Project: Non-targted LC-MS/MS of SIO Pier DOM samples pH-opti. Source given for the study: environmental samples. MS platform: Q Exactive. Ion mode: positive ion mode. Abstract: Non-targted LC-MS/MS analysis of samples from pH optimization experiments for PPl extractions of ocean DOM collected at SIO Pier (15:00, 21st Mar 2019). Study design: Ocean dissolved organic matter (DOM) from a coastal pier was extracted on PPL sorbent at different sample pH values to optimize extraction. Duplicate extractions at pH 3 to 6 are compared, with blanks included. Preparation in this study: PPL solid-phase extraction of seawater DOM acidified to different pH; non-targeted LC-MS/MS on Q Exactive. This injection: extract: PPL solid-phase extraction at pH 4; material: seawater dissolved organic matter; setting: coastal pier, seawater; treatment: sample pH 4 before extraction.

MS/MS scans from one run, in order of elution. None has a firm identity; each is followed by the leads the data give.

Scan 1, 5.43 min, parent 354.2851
103.039 | 76 (C4H7O3+)
117.091 | 100 (C6H13O2+)
147.065 | 7 (C6H11O4+)
175.133 | 35 (C9H19O3+)
273.148 | 11
301.143 | 13
309.227 | 77 (C15H33O6+)
318.174 | 7
319.154 | 20
337.165 | 19
Annotation?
C17H40NO6+; most likely C17H36O6 as [M+NH4]+. No structure assigned.
Possible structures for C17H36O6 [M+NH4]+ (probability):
CCOCC(C)OCC(C)OCC(C)OCC(C)OCC(C)O 10%
CCOC(C)COC(C)COC(C)COC(C)COC(C)CO 6%
other 84%

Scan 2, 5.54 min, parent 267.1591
151.075 | 32 (C9H11O2+)
183.101 | 32 (C10H15O3+)
189.128 | 31 (C13H17O+)
193.086 | 37 (C11H13O3+)
203.143 | 28 (C14H19O+)
222.149 | 40
231.138 | 47 (C15H19O2+)
249.148 | 75 (C15H21O3+)
250.143 | 43
267.159 | 100 (C15H23O4+ precursor)
Best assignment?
C15H23O4+; most likely C15H22O4 as [M+H]+. No structure assigned. Class: Prenol lipids.

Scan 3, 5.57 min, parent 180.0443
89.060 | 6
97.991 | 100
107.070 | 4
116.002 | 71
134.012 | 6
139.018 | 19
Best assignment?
Reads as calcium adduct ion (CaC6H10N3O+).

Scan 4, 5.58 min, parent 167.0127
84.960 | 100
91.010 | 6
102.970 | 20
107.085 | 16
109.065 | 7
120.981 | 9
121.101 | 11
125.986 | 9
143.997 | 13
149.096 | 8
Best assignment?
Reads as calcium adduct ion (CaC5H7N2O2+).

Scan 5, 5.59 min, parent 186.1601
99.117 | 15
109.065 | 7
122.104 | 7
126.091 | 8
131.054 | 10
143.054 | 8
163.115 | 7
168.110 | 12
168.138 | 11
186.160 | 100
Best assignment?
Fragments with one fitting formula: 126.091 C7H12NO+, 99.117 C7H15+. No formula scored well. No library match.

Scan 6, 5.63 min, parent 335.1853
81.070 | 81 (C6H9+)
119.085 | 46 (C9H11+)
271.133 | 42 (C17H19O3+)
271.168 | 44 (C18H23O2+)
289.144 | 51 (C17H21O4+)
299.128 | 37
299.164 | 56 (C19H23O3+)
317.139 | 100
317.175 | 86 (C19H25O4+)
335.186 | 77 (C19H27O5+ precursor)
Annotation?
Ion formula C19H27O5+; adduct and structure open.

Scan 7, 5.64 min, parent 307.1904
145.101 | 94 (C11H13+)
159.117 | 52 (C12H15+)
171.117 | 67 (C13H15+)
187.112 | 56 (C13H15O+)
243.138 | 64 (C16H19O2+)
271.134 | 51
271.170 | 68 (C18H23O2+)
289.145 | 100
289.180 | 86 (C18H25O3+)
307.192 | 81 (C18H27O4+ precursor)
What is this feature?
Ion formula C18H27O4+; adduct and structure open.

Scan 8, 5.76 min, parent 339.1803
150.127 | 46
180.138 | 89
219.102 | 39 (C13H15O3+)
257.153 | 45 (C17H21O2+)
261.148 | 70 (C16H21O3+)
275.164 | 42 (C17H23O3+)
277.143 | 76 (C16H21O4+)
303.159 | 100 (C18H23O4+)
321.170 | 87 (C18H25O5+)
339.177 | 40 (C18H27O6+ precursor)
Which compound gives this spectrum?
C18H27O6+; most likely C18H26O6 as [M+H]+. No structure assigned.
